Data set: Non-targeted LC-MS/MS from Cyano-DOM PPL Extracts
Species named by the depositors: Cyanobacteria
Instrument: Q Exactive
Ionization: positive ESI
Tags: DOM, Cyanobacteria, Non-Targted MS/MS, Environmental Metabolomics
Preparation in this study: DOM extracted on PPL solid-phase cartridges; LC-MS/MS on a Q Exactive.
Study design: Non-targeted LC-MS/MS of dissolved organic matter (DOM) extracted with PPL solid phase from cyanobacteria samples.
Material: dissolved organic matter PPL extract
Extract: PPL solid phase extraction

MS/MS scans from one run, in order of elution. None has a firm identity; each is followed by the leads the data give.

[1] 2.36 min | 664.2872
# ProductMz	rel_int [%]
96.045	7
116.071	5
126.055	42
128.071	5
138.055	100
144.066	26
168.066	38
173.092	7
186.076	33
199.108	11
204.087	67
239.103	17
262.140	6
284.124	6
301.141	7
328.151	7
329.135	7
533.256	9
Low-mass fragments fit 173.092 C7H13N2O3+, 144.066 C6H10NO3+, 96.045 C5H6NO+.

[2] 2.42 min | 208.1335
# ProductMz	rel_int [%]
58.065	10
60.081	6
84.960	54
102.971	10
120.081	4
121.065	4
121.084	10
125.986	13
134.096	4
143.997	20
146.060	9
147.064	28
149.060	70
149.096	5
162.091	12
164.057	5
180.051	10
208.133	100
Ion formula C12H18NO2+; adduct and structure open. A better scan would help confirm this.

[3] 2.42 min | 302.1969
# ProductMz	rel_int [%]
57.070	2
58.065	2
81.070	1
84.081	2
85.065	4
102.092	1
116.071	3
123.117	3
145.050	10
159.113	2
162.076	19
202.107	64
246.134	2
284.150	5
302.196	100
Likely CC1(C)CC(O)CC(C)(C)N1CCOC(=O)CCC(=O)O (C15H27NO5, [M+H]+).
Chance of each structure for C15H27NO5 [M+H]+: CC1(C)CC(O)CC(C)(C)N1CCOC(=O)CCC(=O)O 0.73; something else 0.27
Peaks: 85.065 = C5H9O+; 116.071 = C5H10NO2+; 123.117 = C9H15+; 145.050 = C6H9O4+ (*CCOC(=O)CCC(=O)O); 162.076 = C6H12NO4+; 202.107 = C9H16NO4+; 302.196 = precursor

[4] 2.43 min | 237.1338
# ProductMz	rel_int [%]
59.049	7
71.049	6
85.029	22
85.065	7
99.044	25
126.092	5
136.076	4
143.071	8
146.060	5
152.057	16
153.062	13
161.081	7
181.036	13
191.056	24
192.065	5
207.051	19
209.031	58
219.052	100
Ion formula C10H21O6+; adduct and structure open. A better scan would help confirm this. Much of the strong signal is not assigned to this ion.

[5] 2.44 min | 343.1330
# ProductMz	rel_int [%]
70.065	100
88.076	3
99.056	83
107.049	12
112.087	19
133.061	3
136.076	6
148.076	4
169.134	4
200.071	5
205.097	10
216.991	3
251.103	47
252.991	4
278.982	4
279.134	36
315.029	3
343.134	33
Ion formula probably C15H23N2O5S+.
Peaks: 70.065 = C4H8N+; 99.056 = C4H7N2O+; 107.049 = C7H7O+; 136.076 = C8H10NO+; 169.134 = C9H17N2O+; 200.071 = C12H10NO2+; 205.097 = C11H13N2O2+; 251.103 = C12H15N2O4+ loss of C3H8OS; 279.134 = C14H19N2O4+ loss of CH4OS; 343.134 = precursor

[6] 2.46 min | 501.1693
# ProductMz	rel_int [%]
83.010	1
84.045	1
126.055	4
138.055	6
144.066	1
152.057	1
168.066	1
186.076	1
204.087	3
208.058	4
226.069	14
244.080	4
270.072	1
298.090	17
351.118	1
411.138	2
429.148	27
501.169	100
Likely (NAG)(anNAM)-None, CC(=O)NC1C(OC2C3COC(O3)C(NC(C)=O)C2OC(C)C(=O)O)OC(CO)C(O)C1O (C19H30N2O12, [M+Na]+).
Chance of each structure for C19H30N2O12 [M+Na]+: (NAG)(anNAM)-None, CC(=O)NC1C(OC2C3COC(O3)C(NC(C)=O)C2OC(C)C(=O)O)OC(CO)C(O)C1O 0.76; something else 0.24
Peaks: 83.010 = C2H4NaO2+; 126.055 = C6H8NO2+; 138.055 = C7H8NO2+; 144.066 = C6H10NO3+; 168.066 = C8H10NO3+; 204.087 = C8H14NO5+ HexNAc oxonium; 208.058 = C8H11NNaO4+; 226.069 = C8H13NNaO5+; 244.080 = C8H15NNaO6+; 298.090 = C11H17NNaO7+; 429.148 = C16H26N2NaO10+ loss of C3H4O2; 501.169 = precursor

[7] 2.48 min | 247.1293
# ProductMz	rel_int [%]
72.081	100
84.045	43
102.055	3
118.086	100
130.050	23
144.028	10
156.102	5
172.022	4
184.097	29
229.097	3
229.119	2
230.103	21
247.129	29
Likely gamma-glutamylvaline, CC(C)C(NC(=O)CCC(N)C(=O)O)C(=O)O (C10H18N2O5, [M+H]+). Class: Carboxylic acids and derivatives.
Chance of each structure for C10H18N2O5 [M+H]+: gamma-glutamylvaline, CC(C)C(NC(=O)CCC(N)C(=O)O)C(=O)O 0.70; 2-amino-5-[[(1S)-1-carboxybutyl]amino]-5-oxopentanoic acid, CCCC(NC(=O)CCC(N)C(=O)O)C(=O)O 0.04; something else 0.26
Peaks: 72.081 = C4H10N+ valine immonium; 84.045 = C4H6NO+; 118.086 = C5H12NO2+ (*NC(C(=O)O)C(C)C); 130.050 = C5H8NO3+ (*C(=O)CCC(N)C(=O)O); 156.102 = C8H14NO2+ loss of C2H5NO3; 184.097 = C9H14NO3+ loss of CH5NO2; 230.103 = C10H16NO5+ loss of NH3; 247.129 = precursor

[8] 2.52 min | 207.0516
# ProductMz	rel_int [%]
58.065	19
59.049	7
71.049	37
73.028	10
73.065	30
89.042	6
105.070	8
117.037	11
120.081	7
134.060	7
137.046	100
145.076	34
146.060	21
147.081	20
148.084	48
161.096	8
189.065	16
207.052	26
Ion C8H7N4O3+, likely [M+H]+ of C8H6N4O3; structure open.

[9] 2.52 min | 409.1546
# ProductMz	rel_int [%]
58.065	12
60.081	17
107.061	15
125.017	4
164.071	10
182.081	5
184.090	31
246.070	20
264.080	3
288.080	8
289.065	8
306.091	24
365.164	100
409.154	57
Tentative formulas, best first: C18H25N4O5S+ 0.18. Precursor loses CO2 to 365.164. Low-mass fragments fit 107.061 C6H7N2+, 60.081 C3H10N+, 58.065 C3H8N+.

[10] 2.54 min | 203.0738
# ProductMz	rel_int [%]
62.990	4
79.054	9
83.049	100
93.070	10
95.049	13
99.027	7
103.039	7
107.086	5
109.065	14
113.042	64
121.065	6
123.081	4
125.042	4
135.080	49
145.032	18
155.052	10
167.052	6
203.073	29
Tentative formulas, best first: C9H15O3S+ 0.86. If C9H15O3S+: peaks explained: 167.052 C9H11OS+, 155.052 C8H11OS+, 145.032 C6H9O2S+, 135.080 C9H11O+, 125.042 C7H9S+, 121.065 C8H9O+, 113.042 C6H9S+, 109.065 C7H9O+, 107.086 C8H11+, 103.039 C4H7O3+, 99.027 C5H7S+, 95.049 C6H7O+, 93.070 C7H9+, 83.049 C5H7O+, 79.054 C6H7+.

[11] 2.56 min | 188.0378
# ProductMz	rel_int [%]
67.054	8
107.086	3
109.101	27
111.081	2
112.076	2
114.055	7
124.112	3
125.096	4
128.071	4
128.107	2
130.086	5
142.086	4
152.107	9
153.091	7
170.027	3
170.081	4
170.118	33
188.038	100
Low-mass fragments fit 114.055 C5H8NO2+, 67.054 C5H7+.

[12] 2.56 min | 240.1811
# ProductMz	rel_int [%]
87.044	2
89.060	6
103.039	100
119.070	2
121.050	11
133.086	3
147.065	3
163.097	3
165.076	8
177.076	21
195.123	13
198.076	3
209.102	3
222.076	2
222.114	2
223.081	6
Ion C10H26NO5+, likely [M+NH4]+ of C10H22O5; structure open.
Peaks: 89.060 = C4H9O2+; 103.039 = C4H7O3+; 121.050 = C4H9O4+; 195.123 = C8H19O5+ loss of C2H7N

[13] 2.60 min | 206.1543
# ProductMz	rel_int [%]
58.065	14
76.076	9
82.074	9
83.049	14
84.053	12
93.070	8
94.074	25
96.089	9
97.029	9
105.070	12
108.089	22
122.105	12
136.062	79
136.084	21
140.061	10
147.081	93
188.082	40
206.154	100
Ion formula probably C13H20NO+.

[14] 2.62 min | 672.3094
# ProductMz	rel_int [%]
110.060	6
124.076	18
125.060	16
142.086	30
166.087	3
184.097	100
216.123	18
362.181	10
Ion C28H50NO17+, likely [M+H]+ of C28H49NO17; structure open. Class: Organooxygen compounds.
Peaks: 110.060 = C6H8NO+; 124.076 = C7H10NO+; 125.060 = C7H9O2+; 142.086 = C7H12NO2+; 184.097 = C9H14NO3+; 216.123 = C10H18NO4+; 362.181 = C16H28NO8+

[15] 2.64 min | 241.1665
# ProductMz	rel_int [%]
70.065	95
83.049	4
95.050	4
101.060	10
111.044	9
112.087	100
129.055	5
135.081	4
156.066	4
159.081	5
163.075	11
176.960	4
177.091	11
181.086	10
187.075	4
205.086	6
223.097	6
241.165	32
Ion formula probably C11H21N4O2+. A better scan would help confirm this.
Peaks: 70.065 = C4H8N+; 83.049 = C5H7O+; 101.060 = C5H9O2+; 111.044 = C6H7O2+; 112.087 = C5H10N3+; 135.081 = C9H11O+; 241.165 = precursor

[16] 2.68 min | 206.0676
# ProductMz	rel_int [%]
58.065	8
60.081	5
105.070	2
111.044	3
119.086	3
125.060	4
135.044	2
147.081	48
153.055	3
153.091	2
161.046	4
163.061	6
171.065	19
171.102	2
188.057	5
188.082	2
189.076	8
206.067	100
Ion formula probably C8H8N5O2+. This spectrum alone may not be enough to confirm it.

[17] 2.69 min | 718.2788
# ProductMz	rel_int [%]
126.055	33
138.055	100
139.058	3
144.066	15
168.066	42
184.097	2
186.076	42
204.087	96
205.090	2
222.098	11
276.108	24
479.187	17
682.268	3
Ion C28H48NO20+, likely [M+H]+ of C28H47NO20; structure open.
Peaks: 126.055 = C6H8NO2+; 138.055 = C7H8NO2+; 144.066 = C6H10NO3+; 168.066 = C8H10NO3+; 186.076 = C8H12NO4+; 204.087 = C8H14NO5+; 222.098 = C8H16NO6+; 276.108 = C11H18NO7+

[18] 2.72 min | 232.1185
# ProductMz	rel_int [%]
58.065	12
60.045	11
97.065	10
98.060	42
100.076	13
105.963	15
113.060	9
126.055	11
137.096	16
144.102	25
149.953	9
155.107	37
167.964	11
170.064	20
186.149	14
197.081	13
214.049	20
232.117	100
Ion C10H18NO5+, likely [M+H]+ of C10H17NO5; structure open.
Peaks: 58.065 = C3H8N+; 60.045 = C2H6NO+; 97.065 = C6H9O+; 98.060 = C5H8NO+; 100.076 = C5H10NO+; 113.060 = C6H9O2+; 126.055 = C6H8NO2+; 137.096 = C9H13O+ loss of CH5NO4; 144.102 = C7H14NO2+ loss of C3H4O3; 155.107 = C9H15O2+ loss of CH3NO3; 197.081 = C10H13O4+ loss of H2O + NH3; 232.117 = precursor

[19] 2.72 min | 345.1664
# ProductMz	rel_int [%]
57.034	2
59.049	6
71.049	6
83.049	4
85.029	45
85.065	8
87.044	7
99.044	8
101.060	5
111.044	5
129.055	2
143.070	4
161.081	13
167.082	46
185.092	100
Tentative formulas, best first: C15H25N2O7+ 0.36. Low-mass fragments fit 99.044 C5H7O2+, 87.044 C4H7O2+, 85.029 C4H5O2+, 59.049 C3H7O+.

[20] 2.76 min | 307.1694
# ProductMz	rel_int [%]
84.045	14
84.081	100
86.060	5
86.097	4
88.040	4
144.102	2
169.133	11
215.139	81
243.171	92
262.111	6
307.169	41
Tentative formulas, best first: C13H27N2O4S+ 0.72. The first would be C13H26N2O4S as [M+H]+. If C13H27N2O4S+: fragments: 262.111 C11H20NO4S+, 243.171 C12H23N2O3+, 215.139 C10H19N2O3+, 169.133 C9H17N2O+, 88.040 C3H6NO2+, 86.060 C4H8NO+, 84.081 C5H10N+, 84.045 C4H6NO+.

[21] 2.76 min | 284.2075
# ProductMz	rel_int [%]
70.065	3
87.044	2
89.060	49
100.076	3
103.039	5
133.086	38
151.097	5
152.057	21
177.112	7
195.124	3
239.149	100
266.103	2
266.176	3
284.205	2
[M+NH4]+ of C12H26O6; best candidate, uncertain: 3,6,9,12,15-Pentaoxaheptadecan-1-ol, CCOCCOCCOCCOCCOCCO. Class: Organooxygen compounds.
Chance of each structure for C12H26O6 [M+NH4]+: 3,6,9,12,15-Pentaoxaheptadecan-1-ol, CCOCCOCCOCCOCCOCCO 0.53; something else 0.47
Peaks: 89.060 = C4H9O2+; 103.039 = C4H7O3+; 133.086 = C6H13O3+; 151.097 = C6H15O4+; 239.149 = C10H23O6+ loss of C2H7N; 284.205 = precursor

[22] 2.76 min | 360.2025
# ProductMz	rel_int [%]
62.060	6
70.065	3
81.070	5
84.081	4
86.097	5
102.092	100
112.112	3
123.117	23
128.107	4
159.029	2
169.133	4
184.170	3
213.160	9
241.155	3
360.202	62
Ion C17H30NO7+, likely [M+H]+ of C17H29NO7; structure open.
Chance of each structure for C17H29NO7 [M+H]+: CC1(C)CC(OC(=O)CC(CC(=O)O)C(=O)O)CC(C)(C)N1CCO (in silico) 0.13; something else 0.87
Peaks: 62.060 = C2H8NO+; 81.070 = C6H9+; 86.097 = C5H12N+; 102.092 = C5H12NO+; 123.117 = C9H15+; 128.107 = C7H14NO+; 360.202 = precursor

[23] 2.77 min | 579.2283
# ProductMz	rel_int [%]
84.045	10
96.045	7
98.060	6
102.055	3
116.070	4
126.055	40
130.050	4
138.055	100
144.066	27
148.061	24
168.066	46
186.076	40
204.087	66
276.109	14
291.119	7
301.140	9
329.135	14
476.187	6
Low-mass fragments fit 144.066 C6H10NO3+, 84.045 C4H6NO+.

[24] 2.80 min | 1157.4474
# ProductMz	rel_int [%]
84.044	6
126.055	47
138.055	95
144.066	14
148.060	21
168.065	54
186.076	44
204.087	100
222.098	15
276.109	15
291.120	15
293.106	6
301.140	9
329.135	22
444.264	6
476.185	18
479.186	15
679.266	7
Low-mass fragments fit 144.066 C6H10NO3+, 84.044 C4H6NO+.

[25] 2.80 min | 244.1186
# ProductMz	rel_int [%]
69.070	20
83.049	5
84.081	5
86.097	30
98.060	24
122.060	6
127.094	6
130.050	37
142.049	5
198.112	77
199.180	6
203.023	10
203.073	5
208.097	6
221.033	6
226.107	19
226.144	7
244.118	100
Ion C11H18NO5+, likely [M+H]+ of C11H17NO5; structure open. A better scan would help confirm this.
Chance of each structure for C11H17NO5 [M+H]+: CC(C)CC(C(=O)O)N1CC(C(=O)O)CC1=O 0.30; CCC(C)C(C(=O)O)N1CC(C(=O)O)CC1=O 0.04; something else 0.66
Peaks: 69.070 = C5H9+; 83.049 = C5H7O+; 84.081 = C5H10N+; 86.097 = C5H12N+; 98.060 = C5H8NO+; 122.060 = C7H8NO+; 130.050 = C5H8NO3+; 142.049 = C6H8NO3+; 198.112 = C10H16NO3+ loss of CH2O2; 208.097 = C11H14NO3+ loss of 2 H2O; 226.107 = C11H16NO4+ loss of H2O; 244.118 = precursor
